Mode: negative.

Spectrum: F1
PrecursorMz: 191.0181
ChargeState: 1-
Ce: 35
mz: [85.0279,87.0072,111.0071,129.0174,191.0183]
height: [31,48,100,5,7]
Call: Best ion formula, uncertain: C6H7O7-. This spectrum alone may not be enough to confirm it. Some main peaks are unassigned, so the spectrum may be mixed. Eluted at 12.9 min.

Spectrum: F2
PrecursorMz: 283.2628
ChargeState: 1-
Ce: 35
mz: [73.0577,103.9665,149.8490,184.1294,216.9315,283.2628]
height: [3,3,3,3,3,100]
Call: Best ion formula, uncertain: C18H35O2-. Eluted at 12.9 min.

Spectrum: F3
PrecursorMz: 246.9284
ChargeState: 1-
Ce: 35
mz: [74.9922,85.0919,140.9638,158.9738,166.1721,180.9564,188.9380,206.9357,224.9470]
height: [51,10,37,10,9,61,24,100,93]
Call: Reads as inorganic or metal-containing ion. (p = 0.80). Eluted at 13.0 min.

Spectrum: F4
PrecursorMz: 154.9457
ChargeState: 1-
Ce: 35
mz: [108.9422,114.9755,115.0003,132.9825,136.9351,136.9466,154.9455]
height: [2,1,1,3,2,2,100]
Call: Reads as inorganic or metal-containing ion. (p = 0.65). Eluted at 13.0 min.

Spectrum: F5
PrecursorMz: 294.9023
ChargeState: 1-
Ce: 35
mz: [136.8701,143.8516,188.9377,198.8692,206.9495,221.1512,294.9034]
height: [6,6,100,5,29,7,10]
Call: Reads as inorganic or metal-containing ion. (p = 0.80). Eluted at 13.5 min.

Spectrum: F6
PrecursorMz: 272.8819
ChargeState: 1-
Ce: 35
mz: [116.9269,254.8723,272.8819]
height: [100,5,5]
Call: Reads as inorganic or metal-containing ion. (p = 0.80). Eluted at 13.7 min.

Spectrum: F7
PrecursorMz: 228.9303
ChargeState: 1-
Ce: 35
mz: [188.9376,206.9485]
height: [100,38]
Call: Reads as inorganic or metal-containing ion. (p = 0.65). Eluted at 13.7 min.

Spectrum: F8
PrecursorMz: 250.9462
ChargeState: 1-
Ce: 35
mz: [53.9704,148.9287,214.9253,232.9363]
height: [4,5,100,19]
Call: Reads as inorganic or metal-containing ion. (p = 0.65). Eluted at 13.7 min.

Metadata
Organism or sample type: Homo sapiens
Acquired on: Thermo Q Exactive Orbitrap
Preparation in this study: Cells rinsed in ice-cold ammonium acetate, extracted with 80% methanol, dried, resuspended in water/acetonitrile; ZIC-pHILIC HILIC column, Q-Exactive, polarity switching, MS1 resolution 70,000.
This injection: material: primary NK cells from blood; time: day 3; treatment: IL-2 and IL-15 stimulation
Data set: Primary human and mouse NK cell metabolomics
Repository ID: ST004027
